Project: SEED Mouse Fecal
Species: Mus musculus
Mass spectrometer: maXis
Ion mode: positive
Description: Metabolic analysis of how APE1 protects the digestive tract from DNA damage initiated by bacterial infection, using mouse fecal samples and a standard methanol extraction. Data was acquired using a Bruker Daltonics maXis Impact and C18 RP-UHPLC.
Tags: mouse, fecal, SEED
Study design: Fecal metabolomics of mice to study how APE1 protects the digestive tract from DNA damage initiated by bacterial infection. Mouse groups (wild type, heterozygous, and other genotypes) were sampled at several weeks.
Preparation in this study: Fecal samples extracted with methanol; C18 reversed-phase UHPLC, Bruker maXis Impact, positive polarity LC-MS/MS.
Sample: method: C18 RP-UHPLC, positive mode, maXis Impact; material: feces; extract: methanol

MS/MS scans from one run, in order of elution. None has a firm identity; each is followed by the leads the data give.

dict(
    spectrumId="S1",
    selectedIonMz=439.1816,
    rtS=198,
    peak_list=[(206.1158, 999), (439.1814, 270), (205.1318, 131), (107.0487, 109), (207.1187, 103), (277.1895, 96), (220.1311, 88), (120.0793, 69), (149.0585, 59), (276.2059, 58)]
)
Ion formula probably C24H27N2O6+. A better scan would help confirm this.
Peaks:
- 439.1814 precursor
- 220.1311 C13H18NO2+
- 206.1158 C12H16NO2+
- 205.1318 C12H17N2O+
- 149.0585 C9H9O2+
- 120.0793 C8H10N+
- 107.0487 C7H7O+

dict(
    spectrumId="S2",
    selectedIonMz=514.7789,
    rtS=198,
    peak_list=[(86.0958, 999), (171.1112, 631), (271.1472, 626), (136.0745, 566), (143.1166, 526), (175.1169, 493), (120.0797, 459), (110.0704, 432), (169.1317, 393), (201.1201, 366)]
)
Low-mass fragments fit 86.0958 C5H12N+.

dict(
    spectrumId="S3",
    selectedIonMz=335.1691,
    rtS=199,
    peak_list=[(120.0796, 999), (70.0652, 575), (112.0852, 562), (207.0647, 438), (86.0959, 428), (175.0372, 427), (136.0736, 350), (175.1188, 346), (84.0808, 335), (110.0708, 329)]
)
Likely formula C16H22N4O4 ([M+H]+, ion C16H23N4O4+). A better scan would help confirm this.
Chance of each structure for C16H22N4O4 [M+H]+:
- COc1cc(C=CC(=O)NC2CCCN2C(=N)N)cc(OC)c1O (in silico): 0.10
- none of these: 0.90
Peaks:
- 207.0647 C11H11O4+
- 175.1188 C6H15N4O2+
- 175.0372 C10H7O3+
- 120.0796 C8H10N+
- 112.0852 C5H10N3+
- 110.0708 C5H8N3+
- 86.0959 C5H12N+
- 84.0808 C5H10N+
- 70.0652 C4H8N+

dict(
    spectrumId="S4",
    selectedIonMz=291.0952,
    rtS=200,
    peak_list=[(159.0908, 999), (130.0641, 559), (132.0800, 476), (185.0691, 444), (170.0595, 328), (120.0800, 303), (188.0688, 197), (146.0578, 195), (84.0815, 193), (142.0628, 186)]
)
[M+H]+ of C14H14N2O5; best candidate, uncertain: Malonyltryptophan, O=C(O)CC(=O)NC(Cc1c[nH]c2ccccc12)C(=O)O. A better scan would help confirm this.
Chance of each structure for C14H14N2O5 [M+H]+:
- Malonyltryptophan, O=C(O)CC(=O)NC(Cc1c[nH]c2ccccc12)C(=O)O: 0.51
- none of these: 0.49
Peaks:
- 188.0688 C11H10NO2+
- 185.0691 C11H9N2O+
- 170.0595 C11H8NO+
- 159.0908 C10H11N2+
- 146.0578 C9H8NO+
- 142.0628 C10H8N+
- 132.0800 C9H10N+
- 130.0641 C9H8N+
- 120.0800 C8H10N+
- 84.0815 C5H10N+

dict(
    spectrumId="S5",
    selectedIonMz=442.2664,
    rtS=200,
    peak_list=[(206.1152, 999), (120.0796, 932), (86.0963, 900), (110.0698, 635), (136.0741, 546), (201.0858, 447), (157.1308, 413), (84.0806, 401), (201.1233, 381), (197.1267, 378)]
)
Ion formula probably C25H36N3O4+. A better scan would help confirm this.
Chance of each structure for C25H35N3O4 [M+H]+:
- NCCCCN(CCCNC(=O)CCc1ccc(O)cc1)C(=O)CCc1ccc(O)cc1 (in silico): 0.09
- O=C(CCc1ccc(O)cc1)NCCCCNCCCNC(=O)CCc1ccc(O)cc1 (in silico): 0.03
- none of these: 0.88
Peaks:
- 206.1152 C12H16NO2+
- 201.1233 C9H17N2O3+
- 201.0858 C8H13N2O4+
- 197.1267 C10H17N2O2+
- 157.1308 C8H17N2O+
- 136.0741 C8H10NO+
- 120.0796 C8H10N+
- 110.0698 C5H8N3+
- 86.0963 C5H12N+
- 84.0806 C5H10N+

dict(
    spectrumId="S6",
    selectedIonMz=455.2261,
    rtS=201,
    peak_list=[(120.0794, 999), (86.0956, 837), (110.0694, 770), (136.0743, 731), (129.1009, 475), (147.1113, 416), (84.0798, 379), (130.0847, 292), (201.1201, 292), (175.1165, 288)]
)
Low-mass fragments fit 86.0956 C5H12N+, 84.0798 C5H10N+.

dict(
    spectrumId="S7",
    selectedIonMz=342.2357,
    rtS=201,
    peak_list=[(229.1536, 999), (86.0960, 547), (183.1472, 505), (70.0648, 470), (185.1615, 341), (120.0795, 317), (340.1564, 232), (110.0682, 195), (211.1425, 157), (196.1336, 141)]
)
Ion formula probably C17H32N3O4+.
Chance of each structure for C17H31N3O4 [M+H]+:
- diprotin A, CCC(C)C(N)C(=O)N1CCCC1C(=O)NC(C(=O)O)C(C)CC: 0.24
- Leu-Pro-Ile, CCC(C)C(NC(=O)C1CCCN1C(=O)C(N)CC(C)C)C(=O)O: 0.05
- CCC(C)C(NC(=O)C1CCCN1C(=O)C(N)C(C)(C)C)C(=O)O: 0.04
- Ile-Pro-Leu, CCC(C)C(N)C(=O)N1CCCC1C(=O)NC(CC(C)C)C(=O)O: 0.04
- none of these: 0.63
Peaks:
- 229.1536 C11H21N2O3+
- 211.1425 C11H19N2O2+
- 196.1336 C11H18NO2+
- 183.1472 C10H19N2O+
- 120.0795 C8H10N+
- 86.0960 C5H12N+
- 70.0648 C4H8N+

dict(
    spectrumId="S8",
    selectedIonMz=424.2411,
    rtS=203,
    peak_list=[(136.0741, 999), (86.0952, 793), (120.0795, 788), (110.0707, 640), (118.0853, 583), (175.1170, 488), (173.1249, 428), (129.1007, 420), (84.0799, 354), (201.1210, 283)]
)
Ion formula probably C21H34N3O6+. A better scan would help confirm this.
Peaks:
- 201.1210 C9H17N2O3+
- 136.0741 C8H10NO+
- 129.1007 C6H13N2O+
- 120.0795 C8H10N+
- 118.0853 C5H12NO2+
- 110.0707 C5H8N3+
- 86.0952 C5H12N+
- 84.0799 C5H10N+

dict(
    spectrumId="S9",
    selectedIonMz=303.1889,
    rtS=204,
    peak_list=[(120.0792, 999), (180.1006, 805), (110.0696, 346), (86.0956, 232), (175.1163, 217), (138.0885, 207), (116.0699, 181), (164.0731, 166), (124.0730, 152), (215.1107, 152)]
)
Low-mass fragments fit 116.0699 C5H10NO2+, 86.0956 C5H12N+.

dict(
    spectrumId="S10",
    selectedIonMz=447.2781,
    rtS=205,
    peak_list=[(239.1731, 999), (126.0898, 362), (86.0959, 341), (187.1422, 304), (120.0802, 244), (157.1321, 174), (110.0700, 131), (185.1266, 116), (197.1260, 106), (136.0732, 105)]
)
Ion formula probably C20H39N4O7+. The call may need more than this one scan.
Peaks:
- 239.1731 C13H23N2O2+
- 197.1260 C10H17N2O2+
- 187.1422 C9H19N2O2+
- 185.1266 C9H17N2O2+
- 157.1321 C8H17N2O+
- 126.0898 C7H12NO+
- 120.0802 C8H10N+
- 110.0700 C5H8N3+
- 86.0959 C5H12N+

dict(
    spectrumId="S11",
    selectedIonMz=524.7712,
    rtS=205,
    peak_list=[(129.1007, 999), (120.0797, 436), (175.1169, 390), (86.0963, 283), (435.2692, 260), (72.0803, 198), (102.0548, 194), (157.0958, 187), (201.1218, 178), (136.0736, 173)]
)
Low-mass fragments fit 102.0548 C4H8NO2+, 86.0963 C5H12N+, 72.0803 C4H10N+.

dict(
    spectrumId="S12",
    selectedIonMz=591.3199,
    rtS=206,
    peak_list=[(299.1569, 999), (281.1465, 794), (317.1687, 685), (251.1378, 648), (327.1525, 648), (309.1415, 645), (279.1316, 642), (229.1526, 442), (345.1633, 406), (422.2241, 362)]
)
Likely formula C26H46N4O11 ([M+H]+, ion C26H47N4O11+).
Peaks:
- 317.1687 C14H25N2O6+
- 279.1316 C14H19N2O4+
- 251.1378 C13H19N2O3+
- 229.1526 C11H21N2O3+

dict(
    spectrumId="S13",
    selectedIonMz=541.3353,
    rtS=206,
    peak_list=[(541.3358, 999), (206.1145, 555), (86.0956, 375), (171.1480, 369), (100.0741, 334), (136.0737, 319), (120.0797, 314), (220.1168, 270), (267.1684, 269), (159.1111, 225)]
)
Low-mass fragments fit 86.0956 C5H12N+.

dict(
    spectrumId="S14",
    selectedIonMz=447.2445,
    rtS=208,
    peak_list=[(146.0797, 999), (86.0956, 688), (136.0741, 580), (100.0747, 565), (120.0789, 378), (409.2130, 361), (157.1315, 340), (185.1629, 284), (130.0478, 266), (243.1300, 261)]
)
Low-mass fragments fit 146.0797 C6H12NO3+, 86.0956 C5H12N+.

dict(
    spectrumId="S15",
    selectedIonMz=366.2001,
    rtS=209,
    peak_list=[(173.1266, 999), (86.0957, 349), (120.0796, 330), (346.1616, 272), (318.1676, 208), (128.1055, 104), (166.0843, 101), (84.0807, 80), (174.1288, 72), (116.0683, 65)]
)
Likely formula C18H27N3O5 ([M+H]+, ion C18H28N3O5+). Likely class: Polypeptides.
Chance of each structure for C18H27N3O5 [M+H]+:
- Ser-Leu-Phe, CC(C)CC(NC(=O)C(N)CO)C(=O)NC(Cc1ccccc1)C(=O)O: 0.21
- Ser-Ile-Phe, CCC(C)C(NC(=O)C(N)CO)C(=O)NC(Cc1ccccc1)C(=O)O: 0.05
- Leu-Ser-Phe, CC(C)CC(N)C(=O)NC(CO)C(=O)NC(Cc1ccccc1)C(=O)O: 0.03
- none of these: 0.71
Peaks:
- 173.1266 C8H17N2O2+
- 166.0843 C9H12NO2+
- 128.1055 C7H14NO+
- 120.0796 C8H10N+
- 116.0683 C5H10NO2+
- 86.0957 C5H12N+
- 84.0807 C5H10N+

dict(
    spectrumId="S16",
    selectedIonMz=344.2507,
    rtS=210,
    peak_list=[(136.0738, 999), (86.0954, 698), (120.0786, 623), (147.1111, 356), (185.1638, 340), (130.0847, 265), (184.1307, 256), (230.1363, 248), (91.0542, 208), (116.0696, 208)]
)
Likely formula C17H33N3O4 ([M+H]+, ion C17H34N3O4+). A better scan would help confirm this.
Peaks:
- 230.1363 C11H20NO4+
- 185.1638 C10H21N2O+
- 184.1307 C10H18NO2+
- 147.1111 C6H15N2O2+
- 136.0738 C8H10NO+
- 130.0847 C6H12NO2+
- 120.0786 C8H10N+
- 116.0696 C5H10NO2+
- 91.0542 C7H7+
- 86.0954 C5H12N+

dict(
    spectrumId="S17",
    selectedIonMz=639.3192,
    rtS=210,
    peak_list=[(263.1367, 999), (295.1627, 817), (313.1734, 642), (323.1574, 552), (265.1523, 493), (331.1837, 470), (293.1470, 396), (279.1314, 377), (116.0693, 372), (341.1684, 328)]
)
Ion formula probably C30H47N4O11+.
Chance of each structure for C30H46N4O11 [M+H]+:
- CC(C)CC(NC(=O)C(NCC(=O)C(O)C(O)C(O)CO)C(C)O)C(=O)NC(Cc1ccccc1)C(=O)N1CCCC1C(=O)O (in silico): 0.14
- none of these: 0.86
Peaks:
- 313.1734 C15H25N2O5+
- 295.1627 C15H23N2O4+
- 279.1314 C14H19N2O4+
- 265.1523 C14H21N2O3+
- 263.1367 C14H19N2O3+
- 116.0693 C5H10NO2+

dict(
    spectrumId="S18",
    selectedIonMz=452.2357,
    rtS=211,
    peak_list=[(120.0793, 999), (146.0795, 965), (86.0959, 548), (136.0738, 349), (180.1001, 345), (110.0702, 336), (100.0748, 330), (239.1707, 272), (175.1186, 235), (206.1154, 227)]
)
Likely formula C22H33N3O7 ([M+H]+, ion C22H34N3O7+). Likely class: Carboxylic acids and derivatives. A better scan would help confirm this.
Peaks:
- 206.1154 C12H16NO2+
- 180.1001 C10H14NO2+
- 146.0795 C6H12NO3+
- 136.0738 C8H10NO+
- 120.0793 C8H10N+
- 110.0702 C5H8N3+
- 100.0748 C5H10NO+
- 86.0959 C5H12N+

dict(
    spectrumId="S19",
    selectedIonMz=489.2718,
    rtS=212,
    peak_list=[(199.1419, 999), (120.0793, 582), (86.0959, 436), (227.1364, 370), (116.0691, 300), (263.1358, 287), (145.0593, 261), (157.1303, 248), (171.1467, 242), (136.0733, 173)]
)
Ion formula probably C25H37N4O6+.
Peaks:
- 227.1364 C11H19N2O3+
- 199.1419 C10H19N2O2+
- 171.1467 C9H19N2O+
- 145.0593 C5H9N2O3+
- 120.0793 C8H10N+
- 116.0691 C5H10NO2+
- 86.0959 C5H12N+

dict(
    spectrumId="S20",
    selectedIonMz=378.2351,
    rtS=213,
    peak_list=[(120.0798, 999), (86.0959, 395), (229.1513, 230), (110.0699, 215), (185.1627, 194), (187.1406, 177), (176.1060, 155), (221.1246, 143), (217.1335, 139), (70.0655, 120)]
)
Ion formula probably C20H32N3O4+.
Chance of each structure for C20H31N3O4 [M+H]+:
- Leu-Val-Phe, CC(C)CC(N)C(=O)NC(C(=O)NC(Cc1ccccc1)C(=O)O)C(C)C: 0.20
- Val-Leu-Phe, CC(C)CC(NC(=O)C(N)C(C)C)C(=O)NC(Cc1ccccc1)C(=O)O: 0.03
- none of these: 0.77
Peaks:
- 229.1513 C11H21N2O3+
- 221.1246 C12H17N2O2+
- 217.1335 C13H17N2O+
- 185.1627 C10H21N2O+
- 176.1060 C11H14NO+
- 120.0798 C8H10N+
- 110.0699 C5H8N3+
- 86.0959 C5H12N+
- 70.0655 C4H8N+

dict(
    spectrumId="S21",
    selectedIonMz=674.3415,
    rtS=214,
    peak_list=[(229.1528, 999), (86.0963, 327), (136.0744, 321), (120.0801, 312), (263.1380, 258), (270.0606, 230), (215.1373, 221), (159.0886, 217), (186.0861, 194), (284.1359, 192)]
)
Low-mass fragments fit 86.0963 C5H12N+.

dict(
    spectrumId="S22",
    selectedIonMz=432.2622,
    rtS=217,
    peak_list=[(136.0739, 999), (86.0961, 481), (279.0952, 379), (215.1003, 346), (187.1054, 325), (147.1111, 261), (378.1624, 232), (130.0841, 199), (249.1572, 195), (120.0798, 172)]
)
Low-mass fragments fit 86.0961 C5H12N+.

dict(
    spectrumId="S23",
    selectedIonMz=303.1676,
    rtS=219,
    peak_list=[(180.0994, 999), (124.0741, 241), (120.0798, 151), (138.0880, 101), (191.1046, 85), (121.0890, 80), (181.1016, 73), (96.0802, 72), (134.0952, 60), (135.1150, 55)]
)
Likely formula C17H22N2O3 ([M+H]+, ion C17H23N2O3+). A better scan would help confirm this.
Peaks:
- 191.1046 C12H15O2+
- 180.0994 C10H14NO2+
- 135.1150 C10H15+
- 134.0952 C9H12N+
- 124.0741 C7H10NO+
- 120.0798 C8H10N+
- 96.0802 C6H10N+

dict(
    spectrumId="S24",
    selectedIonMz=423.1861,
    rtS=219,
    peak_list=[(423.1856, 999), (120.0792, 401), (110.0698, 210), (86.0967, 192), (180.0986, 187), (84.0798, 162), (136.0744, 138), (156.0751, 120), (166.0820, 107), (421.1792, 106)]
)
Likely formula C22H28N2O5 ([M+Na]+, ion C22H28N2NaO5+). Likely class: Phenols. This ion alone may not settle the call.
Peaks:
- 180.0986 C8H15NNaO2+
- 166.0820 C7H13NNaO2+
- 136.0744 C8H10NO+
- 86.0967 C5H12N+
- 84.0798 C5H10N+

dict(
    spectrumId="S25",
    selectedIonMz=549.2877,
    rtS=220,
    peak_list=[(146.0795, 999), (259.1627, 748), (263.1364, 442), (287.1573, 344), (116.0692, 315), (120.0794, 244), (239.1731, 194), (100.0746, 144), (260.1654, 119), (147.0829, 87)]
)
Ion formula probably C27H41N4O8+.
Peaks:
- 263.1364 C14H19N2O3+
- 259.1627 C12H23N2O4+
- 239.1731 C13H23N2O2+
- 146.0795 C6H12NO3+
- 120.0794 C8H10N+
- 116.0692 C5H10NO2+
- 100.0746 C5H10NO+

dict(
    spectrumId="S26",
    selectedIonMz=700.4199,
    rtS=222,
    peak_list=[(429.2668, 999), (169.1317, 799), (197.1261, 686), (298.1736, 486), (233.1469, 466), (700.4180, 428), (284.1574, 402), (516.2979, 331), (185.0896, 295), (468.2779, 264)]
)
Ion formula probably C32H58N7O10+.
Peaks:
- 700.4180 precursor
- 197.1261 C10H17N2O2+
- 169.1317 C9H17N2O+

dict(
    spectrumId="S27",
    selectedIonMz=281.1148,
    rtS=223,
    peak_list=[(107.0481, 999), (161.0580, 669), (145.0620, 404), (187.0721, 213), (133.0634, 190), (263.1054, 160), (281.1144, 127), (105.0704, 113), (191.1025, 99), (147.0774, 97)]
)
Likely formula C18H16O3 ([M+H]+, ion C18H17O3+). A better scan would help confirm this.
Peaks:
- 281.1144 precursor
- 263.1054 C18H15O2+ loss of H2O
- 187.0721 C12H11O2+ loss of C6H6O
- 161.0580 C10H9O2+
- 133.0634 C9H9O+
- 107.0481 C7H7O+
- 105.0704 C8H9+

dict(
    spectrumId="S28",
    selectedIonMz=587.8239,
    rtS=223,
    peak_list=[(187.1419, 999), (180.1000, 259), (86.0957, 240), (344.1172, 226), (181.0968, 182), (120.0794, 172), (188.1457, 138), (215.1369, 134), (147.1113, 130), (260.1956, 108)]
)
Low-mass fragments fit 86.0957 C5H12N+.

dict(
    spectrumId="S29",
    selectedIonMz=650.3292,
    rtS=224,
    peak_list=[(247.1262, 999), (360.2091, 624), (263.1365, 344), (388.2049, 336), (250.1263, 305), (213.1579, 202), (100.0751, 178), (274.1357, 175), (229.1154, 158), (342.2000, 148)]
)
No confident match or formula.

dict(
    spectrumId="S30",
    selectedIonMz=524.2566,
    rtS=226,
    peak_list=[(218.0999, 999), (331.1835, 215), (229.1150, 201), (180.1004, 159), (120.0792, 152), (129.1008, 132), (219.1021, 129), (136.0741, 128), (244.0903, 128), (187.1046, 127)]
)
Unassigned.

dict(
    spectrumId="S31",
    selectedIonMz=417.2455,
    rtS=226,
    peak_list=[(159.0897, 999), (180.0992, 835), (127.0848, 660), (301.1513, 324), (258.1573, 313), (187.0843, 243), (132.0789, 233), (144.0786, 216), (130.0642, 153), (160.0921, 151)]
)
Likely formula C22H32N4O4 ([M+H]+, ion C22H33N4O4+). Likely class: Polypeptides.
Chance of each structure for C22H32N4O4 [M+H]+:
- CC(C)CC(NC(=O)C(Cc1c[nH]c2ccccc12)NC(=O)C(N)C(C)C)C(=O)O: 0.08
- CCC(C)C(NC(=O)C(Cc1c[nH]c2ccccc12)NC(=O)C(N)C(C)C)C(=O)O: 0.05
- none of these: 0.87
Peaks:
- 301.1513 C17H21N2O3+
- 258.1573 C15H20N3O+
- 187.0843 C11H11N2O+
- 159.0897 C10H11N2+
- 144.0786 C10H10N+
- 132.0789 C9H10N+
- 130.0642 C9H8N+
- 127.0848 C6H11N2O+

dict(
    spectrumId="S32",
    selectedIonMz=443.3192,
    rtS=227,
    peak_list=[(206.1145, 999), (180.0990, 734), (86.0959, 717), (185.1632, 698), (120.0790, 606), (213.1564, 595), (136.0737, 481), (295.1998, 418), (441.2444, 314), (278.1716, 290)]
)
Likely formula C22H42N4O5 ([M+H]+, ion C22H43N4O5+). A better scan would help confirm this.
Peaks:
- 295.1998 C16H27N2O3+
- 278.1716 C11H24N3O5+
- 213.1564 C11H21N2O2+
- 185.1632 C10H21N2O+
- 120.0790 C8H10N+
- 86.0959 C5H12N+

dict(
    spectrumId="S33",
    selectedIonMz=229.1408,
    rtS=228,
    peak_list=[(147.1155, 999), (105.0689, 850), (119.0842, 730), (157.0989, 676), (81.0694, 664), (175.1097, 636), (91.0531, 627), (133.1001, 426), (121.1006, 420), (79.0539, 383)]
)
Likely formula C12H20O4 ([M+H]+, ion C12H21O4+). A better scan would help confirm this.
Peaks:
- 175.1097 C12H15O+ loss of 3 H2O
- 157.0989 C12H13+ loss of H8O4
- 147.1155 C11H15+ loss of CH6O4
- 133.1001 C10H13+ loss of C2H8O4
- 121.1006 C9H13+
- 119.0842 C9H11+
- 105.0689 C8H9+
- 91.0531 C7H7+
- 81.0694 C6H9+
- 79.0539 C6H7+

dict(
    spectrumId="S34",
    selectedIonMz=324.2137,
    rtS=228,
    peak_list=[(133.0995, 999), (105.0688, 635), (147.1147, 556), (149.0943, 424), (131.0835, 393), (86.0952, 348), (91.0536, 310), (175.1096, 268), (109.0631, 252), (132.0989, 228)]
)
[M+H]+ of C18H29NO4; probably JA-L-Ile, CCC=CCC1C(=O)CCC1CC(=O)NC(C(=O)O)C(C)CC or a near isomer. Likely class: Carboxylic acids and derivatives.
Chance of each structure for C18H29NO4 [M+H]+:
- JA-L-Ile, CCC=CCC1C(=O)CCC1CC(=O)NC(C(=O)O)C(C)CC: 0.89
- CCC=CCC1C(=O)CCC1CC(=O)NC(CC(C)C)C(=O)O: 0.03
- none of these: 0.08
Peaks:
- 175.1096 C12H15O+
- 149.0943 C10H13O+
- 147.1147 C11H15+
- 133.0995 C10H13+
- 131.0835 C10H11+
- 109.0631 C7H9O+
- 105.0688 C8H9+
- 91.0536 C7H7+
- 86.0952 C5H12N+
